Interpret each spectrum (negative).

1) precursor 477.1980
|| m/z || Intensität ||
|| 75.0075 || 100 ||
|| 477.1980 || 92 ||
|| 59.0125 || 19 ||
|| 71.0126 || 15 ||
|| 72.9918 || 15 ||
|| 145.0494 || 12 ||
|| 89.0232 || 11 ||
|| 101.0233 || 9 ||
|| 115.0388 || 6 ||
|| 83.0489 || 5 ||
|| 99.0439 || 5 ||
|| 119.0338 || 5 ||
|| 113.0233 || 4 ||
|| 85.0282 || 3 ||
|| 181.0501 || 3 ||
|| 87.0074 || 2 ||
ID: Ion formula probably C21H33O12-. The call may need more than this one scan. Collision energy 27.5.

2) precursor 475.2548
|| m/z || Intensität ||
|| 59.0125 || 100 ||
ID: Ion formula probably C23H39O10-. Collision energy 27.5.

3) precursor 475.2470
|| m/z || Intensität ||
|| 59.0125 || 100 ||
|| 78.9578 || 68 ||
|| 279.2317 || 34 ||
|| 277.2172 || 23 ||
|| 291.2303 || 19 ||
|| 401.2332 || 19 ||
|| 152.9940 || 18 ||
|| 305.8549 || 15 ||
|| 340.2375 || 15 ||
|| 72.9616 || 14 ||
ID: Ion formula probably C23H40O8P-. Collision energy 27.5.

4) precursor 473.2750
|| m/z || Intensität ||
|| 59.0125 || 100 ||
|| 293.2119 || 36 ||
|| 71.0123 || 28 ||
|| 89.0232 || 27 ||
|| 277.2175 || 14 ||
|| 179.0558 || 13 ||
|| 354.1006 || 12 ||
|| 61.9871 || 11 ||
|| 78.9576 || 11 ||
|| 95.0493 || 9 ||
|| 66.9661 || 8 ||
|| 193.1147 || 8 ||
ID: Ion formula probably C24H41O9-. The call may need more than this one scan. Collision energy 27.5.

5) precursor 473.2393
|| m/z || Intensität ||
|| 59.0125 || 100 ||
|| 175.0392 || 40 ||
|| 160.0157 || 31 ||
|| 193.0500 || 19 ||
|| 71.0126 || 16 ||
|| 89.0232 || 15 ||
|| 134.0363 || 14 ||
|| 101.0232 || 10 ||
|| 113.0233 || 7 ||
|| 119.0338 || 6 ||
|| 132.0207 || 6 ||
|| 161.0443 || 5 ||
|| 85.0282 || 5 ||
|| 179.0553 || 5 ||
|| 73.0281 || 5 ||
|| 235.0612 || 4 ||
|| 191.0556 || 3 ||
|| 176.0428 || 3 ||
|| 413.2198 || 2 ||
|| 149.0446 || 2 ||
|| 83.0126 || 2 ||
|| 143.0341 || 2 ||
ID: Ion formula probably C24H33N4O6-. Collision energy 27.5.
Peaks:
134.0363: C6H4N3O-
175.0392: C8H5N3O2-•
193.0500: C10H9O4-

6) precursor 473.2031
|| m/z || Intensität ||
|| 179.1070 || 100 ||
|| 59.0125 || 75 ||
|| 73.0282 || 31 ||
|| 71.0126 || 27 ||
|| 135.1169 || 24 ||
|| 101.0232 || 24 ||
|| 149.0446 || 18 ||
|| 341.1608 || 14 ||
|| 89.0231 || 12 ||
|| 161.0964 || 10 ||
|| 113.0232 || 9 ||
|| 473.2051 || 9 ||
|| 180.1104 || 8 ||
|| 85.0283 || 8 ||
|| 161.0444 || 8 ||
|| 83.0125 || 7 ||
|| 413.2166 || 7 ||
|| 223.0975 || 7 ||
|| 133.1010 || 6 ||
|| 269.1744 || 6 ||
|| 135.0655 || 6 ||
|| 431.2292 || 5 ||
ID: Likely formula C22H34O11 ([M-H]-, ion C22H33O11-). Collision energy 27.5.

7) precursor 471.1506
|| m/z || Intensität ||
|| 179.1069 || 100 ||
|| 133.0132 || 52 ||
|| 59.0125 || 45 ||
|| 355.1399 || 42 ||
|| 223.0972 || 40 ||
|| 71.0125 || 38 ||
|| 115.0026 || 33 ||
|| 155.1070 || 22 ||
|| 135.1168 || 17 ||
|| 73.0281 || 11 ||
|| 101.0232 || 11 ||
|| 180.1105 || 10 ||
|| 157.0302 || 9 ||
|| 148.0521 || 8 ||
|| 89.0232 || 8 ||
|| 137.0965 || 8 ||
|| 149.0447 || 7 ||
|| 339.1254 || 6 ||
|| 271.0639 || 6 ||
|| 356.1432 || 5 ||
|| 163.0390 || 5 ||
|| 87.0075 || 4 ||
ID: Likely formula C21H28O12 ([M-H]-, ion C21H27O12-). Collision energy 27.5.

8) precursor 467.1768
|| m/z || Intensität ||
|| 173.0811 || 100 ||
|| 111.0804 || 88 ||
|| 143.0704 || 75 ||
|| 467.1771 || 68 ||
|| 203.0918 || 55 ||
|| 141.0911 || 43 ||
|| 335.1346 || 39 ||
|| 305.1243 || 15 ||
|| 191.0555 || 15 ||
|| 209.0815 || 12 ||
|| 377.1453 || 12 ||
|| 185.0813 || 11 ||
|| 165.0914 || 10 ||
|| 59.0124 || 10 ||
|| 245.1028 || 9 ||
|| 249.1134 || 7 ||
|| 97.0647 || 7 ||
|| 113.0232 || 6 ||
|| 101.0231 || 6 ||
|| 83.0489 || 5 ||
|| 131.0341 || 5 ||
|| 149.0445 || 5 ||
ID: Neutral losses: C5H8O4 to 335.1346, C6H10O5 to 305.1243, C12H20O10 to 143.0704. Collision energy 27.5.

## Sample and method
Organism listed for the study: Liriodendron chinense
Instrument: Q Exactive
Dataset: Reference metabolome of Liriodendron chinense, several tissues, redundant spectra removed
